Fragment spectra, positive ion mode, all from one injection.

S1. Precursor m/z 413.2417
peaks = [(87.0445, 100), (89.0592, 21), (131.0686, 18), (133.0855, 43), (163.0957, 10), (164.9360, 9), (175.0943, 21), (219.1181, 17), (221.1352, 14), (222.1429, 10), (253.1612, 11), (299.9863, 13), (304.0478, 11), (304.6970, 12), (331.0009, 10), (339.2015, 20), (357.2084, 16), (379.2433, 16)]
Small ions: 89.0592 C4H9O2+, 87.0445 C4H7O2+. No confident formula. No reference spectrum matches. tR 2.9 min.

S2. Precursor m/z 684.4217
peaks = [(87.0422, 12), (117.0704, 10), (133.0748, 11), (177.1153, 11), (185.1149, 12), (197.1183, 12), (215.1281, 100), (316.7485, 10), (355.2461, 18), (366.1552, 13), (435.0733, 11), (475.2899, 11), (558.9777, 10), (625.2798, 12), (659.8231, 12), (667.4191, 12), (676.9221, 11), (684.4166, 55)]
Small ions: 117.0704 C9H9+. No confident formula. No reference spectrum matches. tR 4.7 min.

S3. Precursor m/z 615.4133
peaks = [(87.0452, 7), (95.0842, 6), (133.0837, 7), (145.1009, 9, "C11H13+"), (149.1294, 8), (199.1700, 100, "C12H23O2+"), (209.1172, 8, "C12H17O3+"), (221.1378, 8, "C10H21O5+"), (315.2317, 9, "C21H31O2+"), (371.2176, 6), (375.2579, 11), (492.2710, 12), (495.2881, 6), (541.3041, 10), (612.3113, 24), (613.3147, 15), (613.3487, 9), (615.4134, 29, "C33H59O10+ precursor")]
Best ion formula, uncertain: C33H59O10+. This scan alone may not settle the call. Confidence 0.62. tR 6.0 min.

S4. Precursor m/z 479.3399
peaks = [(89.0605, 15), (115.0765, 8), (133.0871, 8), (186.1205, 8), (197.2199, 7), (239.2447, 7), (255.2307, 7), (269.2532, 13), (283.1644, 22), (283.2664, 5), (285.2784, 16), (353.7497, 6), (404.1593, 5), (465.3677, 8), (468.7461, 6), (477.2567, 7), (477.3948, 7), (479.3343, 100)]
Best ion formula, uncertain: C28H47O6+. This scan alone may not settle the call. tR 7.3 min.

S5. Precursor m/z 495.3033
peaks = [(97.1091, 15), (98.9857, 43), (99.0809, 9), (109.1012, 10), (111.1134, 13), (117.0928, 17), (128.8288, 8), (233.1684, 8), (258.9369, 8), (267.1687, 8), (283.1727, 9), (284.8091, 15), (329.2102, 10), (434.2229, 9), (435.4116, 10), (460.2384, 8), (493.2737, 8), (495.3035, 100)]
Small ions: 109.1012 C8H13+, 99.0809 C6H11O+. No confident formula. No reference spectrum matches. tR 8.4 min.

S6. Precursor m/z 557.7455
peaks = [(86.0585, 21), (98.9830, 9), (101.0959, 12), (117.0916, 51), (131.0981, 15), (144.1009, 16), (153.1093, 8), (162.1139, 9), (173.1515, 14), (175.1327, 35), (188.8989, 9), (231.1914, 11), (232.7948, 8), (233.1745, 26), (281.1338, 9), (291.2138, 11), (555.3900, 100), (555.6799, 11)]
Small ions: 117.0916 C6H13O2+. No confident formula. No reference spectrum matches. tR 8.5 min.

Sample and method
Acquired on: maXis
Study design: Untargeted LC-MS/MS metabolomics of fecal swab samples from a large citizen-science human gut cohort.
Run type: blank
Project: AmericanGut3K dataset
Tags: Fecal
Repository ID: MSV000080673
